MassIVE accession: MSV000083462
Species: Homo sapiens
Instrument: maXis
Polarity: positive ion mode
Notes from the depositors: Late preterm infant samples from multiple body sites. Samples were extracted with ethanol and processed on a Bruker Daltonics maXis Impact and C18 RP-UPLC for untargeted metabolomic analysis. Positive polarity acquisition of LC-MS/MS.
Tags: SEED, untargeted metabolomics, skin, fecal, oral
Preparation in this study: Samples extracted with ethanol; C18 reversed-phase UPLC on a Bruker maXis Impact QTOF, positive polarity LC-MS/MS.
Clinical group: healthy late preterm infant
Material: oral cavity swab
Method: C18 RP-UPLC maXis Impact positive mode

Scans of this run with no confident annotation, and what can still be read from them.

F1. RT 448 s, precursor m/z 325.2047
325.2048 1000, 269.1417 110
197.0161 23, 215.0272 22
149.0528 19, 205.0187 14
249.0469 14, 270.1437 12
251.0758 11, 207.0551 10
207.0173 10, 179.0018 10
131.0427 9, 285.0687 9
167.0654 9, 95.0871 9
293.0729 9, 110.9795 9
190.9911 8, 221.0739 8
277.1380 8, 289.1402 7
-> Mass differences fit C4H8 to 269.1417. Low-mass fragments fit 95.0871 C7H11+.

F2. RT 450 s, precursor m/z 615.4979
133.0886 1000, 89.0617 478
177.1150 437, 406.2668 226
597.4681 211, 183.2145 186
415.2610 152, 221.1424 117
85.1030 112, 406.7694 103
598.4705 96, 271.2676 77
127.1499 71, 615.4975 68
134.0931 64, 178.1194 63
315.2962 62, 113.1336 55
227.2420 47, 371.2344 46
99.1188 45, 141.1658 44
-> Low-mass fragments fit 127.1499 C9H19+, 113.1336 C8H17+, 89.0617 C4H9O2+, 85.1030 C6H13+. Ranked ion formulas (unconfirmed): C34H67N2O7+, score 0.12.

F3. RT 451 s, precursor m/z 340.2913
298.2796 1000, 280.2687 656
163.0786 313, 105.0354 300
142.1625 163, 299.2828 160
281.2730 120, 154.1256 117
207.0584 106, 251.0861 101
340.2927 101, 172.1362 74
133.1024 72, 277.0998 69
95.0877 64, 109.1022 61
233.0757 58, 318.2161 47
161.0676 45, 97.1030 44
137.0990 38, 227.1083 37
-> Mass differences fit C2H2O to 298.2796, C2H4O2 to 280.2687. Low-mass fragments fit 95.0877 C7H11+.

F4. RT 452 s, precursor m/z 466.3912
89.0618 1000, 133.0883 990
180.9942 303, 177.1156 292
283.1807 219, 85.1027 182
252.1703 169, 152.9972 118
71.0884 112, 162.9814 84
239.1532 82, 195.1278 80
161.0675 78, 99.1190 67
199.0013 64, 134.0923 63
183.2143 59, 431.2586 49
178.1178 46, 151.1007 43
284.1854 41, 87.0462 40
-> Low-mass fragments fit 99.1190 C7H15+, 89.0618 C4H9O2+, 85.1027 C6H13+.

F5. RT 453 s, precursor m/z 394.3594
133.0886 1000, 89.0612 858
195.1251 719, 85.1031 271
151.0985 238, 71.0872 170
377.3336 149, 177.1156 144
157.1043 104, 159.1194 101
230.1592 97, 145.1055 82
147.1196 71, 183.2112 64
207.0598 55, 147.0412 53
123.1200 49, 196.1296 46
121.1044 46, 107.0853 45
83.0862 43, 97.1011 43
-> Mass differences fit NH3 to 377.3336. Low-mass fragments fit 89.0612 C4H9O2+, 85.1031 C6H13+, 71.0872 C5H11+.

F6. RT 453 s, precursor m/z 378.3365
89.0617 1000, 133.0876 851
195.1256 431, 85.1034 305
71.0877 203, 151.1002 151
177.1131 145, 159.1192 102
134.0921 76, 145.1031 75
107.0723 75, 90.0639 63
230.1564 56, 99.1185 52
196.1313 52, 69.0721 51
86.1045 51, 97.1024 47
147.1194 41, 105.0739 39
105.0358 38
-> Low-mass fragments fit 99.1185 C7H15+, 89.0617 C4H9O2+, 85.1034 C6H13+, 71.0877 C5H11+, 69.0721 C5H9+.

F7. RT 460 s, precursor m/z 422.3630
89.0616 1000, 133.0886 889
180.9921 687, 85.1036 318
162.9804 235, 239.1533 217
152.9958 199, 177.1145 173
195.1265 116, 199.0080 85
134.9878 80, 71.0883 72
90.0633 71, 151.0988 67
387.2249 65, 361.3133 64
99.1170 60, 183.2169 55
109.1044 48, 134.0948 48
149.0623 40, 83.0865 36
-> Low-mass fragments fit 99.1170 C7H15+, 89.0616 C4H9O2+.

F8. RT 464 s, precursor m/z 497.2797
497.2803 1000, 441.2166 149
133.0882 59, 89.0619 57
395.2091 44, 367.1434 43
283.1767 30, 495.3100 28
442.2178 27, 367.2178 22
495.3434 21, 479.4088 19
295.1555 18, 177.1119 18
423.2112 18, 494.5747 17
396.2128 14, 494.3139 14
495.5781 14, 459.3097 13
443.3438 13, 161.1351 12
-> Mass differences fit C4H8 to 441.2166. Low-mass fragments fit 89.0619 C4H9O2+.

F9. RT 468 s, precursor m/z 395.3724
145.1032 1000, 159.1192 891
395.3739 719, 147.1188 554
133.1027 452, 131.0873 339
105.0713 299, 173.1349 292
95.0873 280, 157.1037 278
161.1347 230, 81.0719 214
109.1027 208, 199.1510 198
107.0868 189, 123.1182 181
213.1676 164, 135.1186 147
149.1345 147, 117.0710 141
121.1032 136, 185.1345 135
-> Tentative composition C29H47+. Class: Steroids and steroid derivatives. A better scan would help confirm this. Confidence 0.89.
Peaks:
81.0719: C6H9+
95.0873: C7H11+
105.0713: C8H9+
107.0868: C8H11+
109.1027: C8H13+
117.0710: C9H9+
121.1032: C9H13+
123.1182: C9H15+
131.0873: C10H11+
133.1027: C10H13+
135.1186: C10H15+
145.1032: C11H13+
147.1188: C11H15+
149.1345: C11H17+
157.1037: C12H13+
159.1192: C12H15+
161.1347: C12H17+
173.1349: C13H17+
185.1345: C14H17+
199.1510: C15H19+
395.3739: precursor

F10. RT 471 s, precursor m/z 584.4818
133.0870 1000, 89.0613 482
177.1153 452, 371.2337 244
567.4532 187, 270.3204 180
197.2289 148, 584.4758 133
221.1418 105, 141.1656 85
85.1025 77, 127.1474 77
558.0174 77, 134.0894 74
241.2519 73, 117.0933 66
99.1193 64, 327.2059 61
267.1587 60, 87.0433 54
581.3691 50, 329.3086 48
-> Tentative composition C34H66NO6+. The call may need more than this one scan. Confidence 0.50.
Peaks:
85.1025: C6H13+
87.0433: C4H7O2+
117.0933: C6H13O2+
127.1474: C9H19+
141.1656: C10H21+
197.2289: C14H29+
241.2519: C16H33O+
267.1587: C15H23O4+
329.3086: C20H41O3+

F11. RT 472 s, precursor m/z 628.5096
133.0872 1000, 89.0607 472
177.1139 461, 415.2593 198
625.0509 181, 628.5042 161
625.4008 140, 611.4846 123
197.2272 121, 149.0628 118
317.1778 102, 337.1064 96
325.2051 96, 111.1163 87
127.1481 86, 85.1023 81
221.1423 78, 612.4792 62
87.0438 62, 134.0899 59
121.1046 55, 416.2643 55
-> Mass differences fit NH3 to 611.4846. Low-mass fragments fit 127.1481 C9H19+, 111.1163 C8H15+, 89.0607 C4H9O2+, 87.0438 C4H7O2+, 85.1023 C6H13+.

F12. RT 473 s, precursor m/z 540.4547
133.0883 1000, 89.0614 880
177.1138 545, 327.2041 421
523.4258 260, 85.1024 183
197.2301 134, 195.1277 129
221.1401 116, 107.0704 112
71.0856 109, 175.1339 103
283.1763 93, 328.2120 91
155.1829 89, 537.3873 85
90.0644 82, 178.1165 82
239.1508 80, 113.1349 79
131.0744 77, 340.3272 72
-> [M+NH4]+ of C28H58O8; a weak lead is CCCCCCCCCCCCCCOCCOCCOCCOCCOCCOCCOCCO or something close to it. A better scan would help confirm this. Confidence 0.58.
Peaks:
71.0856: C5H11+
85.1024: C6H13+
107.0704: C4H11O3+
113.1349: C8H17+
175.1339: C9H19O3+
239.1508: C10H23O6+
283.1763: C12H27O7+
327.2041: C14H31O8+
523.4258: C28H59O8+ (loss of NH3)
Structure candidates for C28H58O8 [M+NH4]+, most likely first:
CCCCCCCCCCCCCCOCCOCCOCCOCCOCCOCCOCCO (0.58)
other (0.42)

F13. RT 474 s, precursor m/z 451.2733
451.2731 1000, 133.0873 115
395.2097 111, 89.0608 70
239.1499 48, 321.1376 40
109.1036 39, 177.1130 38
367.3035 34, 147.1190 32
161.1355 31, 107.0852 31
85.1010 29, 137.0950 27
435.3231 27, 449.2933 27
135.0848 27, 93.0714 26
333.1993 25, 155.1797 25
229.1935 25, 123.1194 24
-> Mass differences fit C4H8 to 395.2097. Low-mass fragments fit 155.1797 C11H23+, 109.1036 C8H13+, 93.0714 C7H9+, 89.0608 C4H9O2+, 85.1010 C6H13+.

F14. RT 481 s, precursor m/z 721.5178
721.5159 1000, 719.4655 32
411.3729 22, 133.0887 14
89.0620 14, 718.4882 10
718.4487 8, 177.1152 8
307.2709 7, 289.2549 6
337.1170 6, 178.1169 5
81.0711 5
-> Tentative composition C38H73O12+. Another ion of the same compound would help confirm this.

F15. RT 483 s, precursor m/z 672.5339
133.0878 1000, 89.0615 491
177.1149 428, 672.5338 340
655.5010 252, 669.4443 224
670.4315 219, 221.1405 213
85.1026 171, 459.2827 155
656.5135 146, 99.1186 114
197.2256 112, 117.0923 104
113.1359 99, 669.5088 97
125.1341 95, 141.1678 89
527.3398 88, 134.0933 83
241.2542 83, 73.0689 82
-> C34H74NO11+; most likely C34H70O11 as [M+NH4]+. No structure assigned. A better scan would help confirm this. Confidence 0.75.
Peaks:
85.1026: C6H13+
89.0615: C4H9O2+
99.1186: C7H15+
117.0923: C6H13O2+
125.1341: C9H17+
133.0878: C6H13O3+
177.1149: C8H17O4+
197.2256: C14H29+
221.1405: C10H21O5+
241.2542: C16H33O+
459.2827: C20H43O11+
655.5010: C34H71O11+ (loss of NH3)
672.5338: precursor
Structure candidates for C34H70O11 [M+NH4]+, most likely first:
CCCCCCCCCCCCCCOCCOCCOCCOCCOCCOCCOCCOCCOCCOCCO (0.35)
other (0.65)

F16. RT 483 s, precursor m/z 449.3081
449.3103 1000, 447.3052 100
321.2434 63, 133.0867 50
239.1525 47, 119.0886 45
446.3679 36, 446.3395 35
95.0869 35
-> Tentative composition C28H42NaO3+. Another ion of the same compound would help confirm this.

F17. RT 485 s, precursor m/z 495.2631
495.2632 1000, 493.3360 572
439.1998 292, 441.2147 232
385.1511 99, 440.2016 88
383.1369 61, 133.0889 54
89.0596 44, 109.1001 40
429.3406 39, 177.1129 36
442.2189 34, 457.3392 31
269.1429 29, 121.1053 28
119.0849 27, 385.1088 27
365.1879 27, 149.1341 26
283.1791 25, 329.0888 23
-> Tentative composition C30H40O4P+. A better scan would help confirm this.

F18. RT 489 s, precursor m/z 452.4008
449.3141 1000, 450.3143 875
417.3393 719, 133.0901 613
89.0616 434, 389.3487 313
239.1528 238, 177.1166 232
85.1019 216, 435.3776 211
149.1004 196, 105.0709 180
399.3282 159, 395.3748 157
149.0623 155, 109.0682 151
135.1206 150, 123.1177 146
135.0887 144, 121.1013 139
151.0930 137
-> Tentative composition C24H54NO6+. A better scan would help confirm this. Much of the strong signal is not assigned to this ion.

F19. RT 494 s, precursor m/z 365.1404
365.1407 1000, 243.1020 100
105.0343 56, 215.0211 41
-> C20H22NaO5+; most likely C20H22O5 as [M+Na]+. No structure assigned. A better scan would help confirm this. Confidence 0.70.
Peaks:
105.0343: C7H5O+
365.1407: precursor

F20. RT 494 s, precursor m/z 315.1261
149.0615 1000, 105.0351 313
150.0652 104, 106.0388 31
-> [M+H]+ of C18H18O5; probably Diethylene glycol dibenzoate, O=C(OCCOCCOC(=O)c1ccccc1)c1ccccc1 or a near isomer. Confidence 0.89.
Peaks:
105.0351: C7H5O+
149.0615: C9H9O2+
Structure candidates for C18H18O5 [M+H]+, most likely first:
Diethylene glycol dibenzoate, O=C(OCCOCCOC(=O)c1ccccc1)c1ccccc1 (0.45)
other (0.55)

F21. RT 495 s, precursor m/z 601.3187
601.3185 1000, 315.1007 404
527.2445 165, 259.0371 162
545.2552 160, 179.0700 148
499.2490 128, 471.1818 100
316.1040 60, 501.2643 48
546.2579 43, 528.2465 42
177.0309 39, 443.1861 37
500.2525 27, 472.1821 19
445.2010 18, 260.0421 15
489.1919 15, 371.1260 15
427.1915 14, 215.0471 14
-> C28H51NaO10P+; most likely C28H51O10P as [M+Na]+. No structure assigned. A better scan would help confirm this. Confidence 0.70.
Peaks:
471.1818: C20H33NaO9P+
527.2445: C24H41NaO9P+ (loss of C4H10O)
545.2552: C24H43NaO10P+ (loss of C4H8)
601.3185: precursor

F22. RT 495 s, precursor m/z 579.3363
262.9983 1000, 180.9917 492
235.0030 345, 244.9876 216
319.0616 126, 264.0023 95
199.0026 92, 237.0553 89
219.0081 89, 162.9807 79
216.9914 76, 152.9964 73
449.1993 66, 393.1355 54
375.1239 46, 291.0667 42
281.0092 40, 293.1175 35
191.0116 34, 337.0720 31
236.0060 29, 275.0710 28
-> Tentative composition C28H52O10P+. A better scan would help confirm this.
